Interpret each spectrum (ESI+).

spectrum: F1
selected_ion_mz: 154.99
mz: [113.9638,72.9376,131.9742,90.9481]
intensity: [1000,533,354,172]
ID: Likely inorganic or metal-containing ion. Eluted at 5.3 min.

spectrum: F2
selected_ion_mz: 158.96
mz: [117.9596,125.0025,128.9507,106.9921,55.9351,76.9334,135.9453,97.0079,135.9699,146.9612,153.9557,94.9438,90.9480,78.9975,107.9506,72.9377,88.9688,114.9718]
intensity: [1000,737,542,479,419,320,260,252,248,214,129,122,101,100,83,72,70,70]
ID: Likely calcium adduct ion: CaC4H2NO2Na+. Eluted at 5.3 min.

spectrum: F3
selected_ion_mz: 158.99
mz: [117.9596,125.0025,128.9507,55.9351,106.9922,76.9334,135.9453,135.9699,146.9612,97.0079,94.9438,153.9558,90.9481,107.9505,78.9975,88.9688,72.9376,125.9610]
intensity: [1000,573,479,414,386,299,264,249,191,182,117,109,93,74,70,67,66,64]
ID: Likely inorganic or metal-containing ion. Eluted at 5.4 min.

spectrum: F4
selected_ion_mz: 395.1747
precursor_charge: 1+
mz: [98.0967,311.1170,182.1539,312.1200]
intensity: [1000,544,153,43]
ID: By mass alone: 98.0967 C6H12N+. Eluted at 5.4 min.

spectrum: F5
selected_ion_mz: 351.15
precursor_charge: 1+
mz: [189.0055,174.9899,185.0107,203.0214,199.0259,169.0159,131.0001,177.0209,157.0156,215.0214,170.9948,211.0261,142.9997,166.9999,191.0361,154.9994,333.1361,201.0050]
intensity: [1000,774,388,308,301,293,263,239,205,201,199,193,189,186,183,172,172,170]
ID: Likely nickel adduct ion: NiC15H33O3S+. Eluted at 5.4 min.

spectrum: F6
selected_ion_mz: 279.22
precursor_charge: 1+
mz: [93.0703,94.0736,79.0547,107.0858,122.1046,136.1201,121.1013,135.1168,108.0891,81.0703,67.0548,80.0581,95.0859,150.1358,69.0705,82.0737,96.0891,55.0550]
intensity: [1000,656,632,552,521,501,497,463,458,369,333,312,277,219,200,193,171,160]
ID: By mass alone: 79.0547 C6H7+, 69.0705 C5H9+, 67.0548 C5H7+. Eluted at 5.4 min.

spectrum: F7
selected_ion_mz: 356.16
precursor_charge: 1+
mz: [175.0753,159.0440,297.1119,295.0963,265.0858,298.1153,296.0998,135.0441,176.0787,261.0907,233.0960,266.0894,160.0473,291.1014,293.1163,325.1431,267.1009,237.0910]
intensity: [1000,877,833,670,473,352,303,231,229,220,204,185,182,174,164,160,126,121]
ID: Unassigned. Eluted at 5.4 min.

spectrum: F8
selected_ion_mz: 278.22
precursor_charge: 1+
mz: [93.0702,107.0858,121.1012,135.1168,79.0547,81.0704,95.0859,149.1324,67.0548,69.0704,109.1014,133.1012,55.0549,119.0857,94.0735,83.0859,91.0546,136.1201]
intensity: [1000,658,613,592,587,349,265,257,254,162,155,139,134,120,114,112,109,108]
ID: Ion formula probably C18H29O2+. The selected precursor is its M+1 isotope peak. Eluted at 5.4 min.

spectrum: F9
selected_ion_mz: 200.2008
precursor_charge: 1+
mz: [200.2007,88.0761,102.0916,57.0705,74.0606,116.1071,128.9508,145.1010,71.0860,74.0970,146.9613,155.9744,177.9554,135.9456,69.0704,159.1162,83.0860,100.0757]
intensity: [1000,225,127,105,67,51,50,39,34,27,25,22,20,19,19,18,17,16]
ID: By mass alone: 116.1071 C6H14NO+, 102.0916 C5H12NO+, 100.0757 C5H10NO+, 88.0761 C4H10NO+, 83.0860 C6H11+, 74.0970 C4H12N+, 74.0606 C3H8NO+, 71.0860 C5H11+, 69.0704 C5H9+. Eluted at 5.4 min.

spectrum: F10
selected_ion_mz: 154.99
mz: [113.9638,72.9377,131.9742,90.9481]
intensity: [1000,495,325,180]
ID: Likely inorganic or metal-containing ion. Eluted at 5.4 min.

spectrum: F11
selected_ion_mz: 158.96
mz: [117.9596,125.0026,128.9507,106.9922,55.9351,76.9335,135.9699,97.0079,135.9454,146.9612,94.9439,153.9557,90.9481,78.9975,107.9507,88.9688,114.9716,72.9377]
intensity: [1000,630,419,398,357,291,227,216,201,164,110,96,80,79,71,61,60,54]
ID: Likely calcium adduct ion: CaC4H2NO2Na+. Eluted at 5.4 min.

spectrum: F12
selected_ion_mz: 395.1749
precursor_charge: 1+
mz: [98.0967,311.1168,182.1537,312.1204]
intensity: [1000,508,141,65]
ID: By mass alone: 98.0967 C6H12N+. Eluted at 5.4 min.

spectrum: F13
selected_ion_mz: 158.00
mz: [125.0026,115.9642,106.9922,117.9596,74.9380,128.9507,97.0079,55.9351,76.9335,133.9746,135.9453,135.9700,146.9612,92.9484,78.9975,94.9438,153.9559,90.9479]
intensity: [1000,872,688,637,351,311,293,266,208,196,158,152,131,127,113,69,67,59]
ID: Likely inorganic or metal-containing ion. A better scan would help confirm this. Eluted at 5.4 min.

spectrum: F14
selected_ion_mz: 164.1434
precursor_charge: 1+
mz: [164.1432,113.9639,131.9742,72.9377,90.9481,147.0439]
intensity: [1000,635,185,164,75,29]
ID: Likely inorganic or metal-containing ion. Eluted at 5.4 min.

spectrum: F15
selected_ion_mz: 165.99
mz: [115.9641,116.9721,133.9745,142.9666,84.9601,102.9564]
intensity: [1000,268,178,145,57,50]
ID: Likely inorganic or metal-containing ion. Eluted at 5.4 min.

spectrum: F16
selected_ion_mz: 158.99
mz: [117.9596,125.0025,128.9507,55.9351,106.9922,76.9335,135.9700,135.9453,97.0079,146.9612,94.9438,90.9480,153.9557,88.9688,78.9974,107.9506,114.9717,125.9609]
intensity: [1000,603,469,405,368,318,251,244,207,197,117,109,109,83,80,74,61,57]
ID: Likely inorganic or metal-containing ion. Eluted at 5.4 min.

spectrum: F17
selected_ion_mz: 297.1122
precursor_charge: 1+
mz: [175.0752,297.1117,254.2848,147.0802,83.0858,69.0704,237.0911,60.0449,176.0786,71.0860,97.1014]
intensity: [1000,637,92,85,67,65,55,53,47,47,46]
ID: By mass alone: 147.0802 C10H11O+, 83.0858 C6H11+, 69.0704 C5H9+, 60.0449 C2H6NO+. Eluted at 5.4 min.

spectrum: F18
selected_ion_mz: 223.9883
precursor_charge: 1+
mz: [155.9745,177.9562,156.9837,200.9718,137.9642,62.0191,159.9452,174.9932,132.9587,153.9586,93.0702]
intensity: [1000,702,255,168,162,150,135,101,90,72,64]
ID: Likely inorganic or metal-containing ion. Eluted at 5.4 min.

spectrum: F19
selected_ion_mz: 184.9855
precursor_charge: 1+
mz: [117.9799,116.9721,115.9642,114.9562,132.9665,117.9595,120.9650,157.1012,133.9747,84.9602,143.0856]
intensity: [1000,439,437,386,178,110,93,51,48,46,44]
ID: Likely inorganic or metal-containing ion. Eluted at 5.5 min.

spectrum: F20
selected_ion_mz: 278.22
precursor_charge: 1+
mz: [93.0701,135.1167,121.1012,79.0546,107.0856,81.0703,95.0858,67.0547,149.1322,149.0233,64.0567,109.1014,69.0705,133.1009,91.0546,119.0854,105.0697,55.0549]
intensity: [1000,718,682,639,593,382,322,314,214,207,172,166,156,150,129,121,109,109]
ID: Ion formula probably C18H29O2+. The selected precursor is its M+1 isotope peak. Eluted at 5.5 min.

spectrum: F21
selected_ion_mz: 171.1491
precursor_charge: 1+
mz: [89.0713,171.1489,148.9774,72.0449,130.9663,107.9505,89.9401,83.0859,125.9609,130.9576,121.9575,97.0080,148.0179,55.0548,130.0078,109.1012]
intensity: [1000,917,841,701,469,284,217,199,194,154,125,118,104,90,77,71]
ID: By mass alone: 109.1012 C8H13+, 89.0713 C3H9N2O+, 83.0859 C6H11+, 72.0449 C3H6NO+, 55.0548 C4H7+. Eluted at 5.5 min.

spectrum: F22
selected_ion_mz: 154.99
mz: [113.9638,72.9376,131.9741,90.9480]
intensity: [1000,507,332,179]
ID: Likely inorganic or metal-containing ion. Eluted at 5.5 min.

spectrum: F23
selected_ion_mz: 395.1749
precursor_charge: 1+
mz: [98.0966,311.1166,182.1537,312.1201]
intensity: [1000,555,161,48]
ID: By mass alone: 98.0966 C6H12N+. Eluted at 5.5 min.

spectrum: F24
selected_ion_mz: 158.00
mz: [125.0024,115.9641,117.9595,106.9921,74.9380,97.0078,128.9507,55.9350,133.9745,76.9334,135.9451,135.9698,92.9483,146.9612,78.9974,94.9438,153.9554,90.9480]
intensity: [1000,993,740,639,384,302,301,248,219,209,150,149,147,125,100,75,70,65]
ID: Likely inorganic or metal-containing ion. A better scan would help confirm this. Eluted at 5.5 min.

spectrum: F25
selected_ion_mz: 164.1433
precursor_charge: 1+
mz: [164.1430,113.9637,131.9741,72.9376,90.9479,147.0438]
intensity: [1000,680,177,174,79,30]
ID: Likely inorganic or metal-containing ion. Eluted at 5.5 min.

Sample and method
Source: Euphorbiaceae
Mass spectrometer: Q-Exactive Plus
Preparation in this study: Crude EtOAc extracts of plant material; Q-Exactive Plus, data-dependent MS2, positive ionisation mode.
Extract: ethyl acetate
Material: plant crude extract
Method: Q-Exactive Plus, ddMS2, positive mode
Setting: New Caledonia
Title: New Caledonian Euphorbiaceae part1
Repository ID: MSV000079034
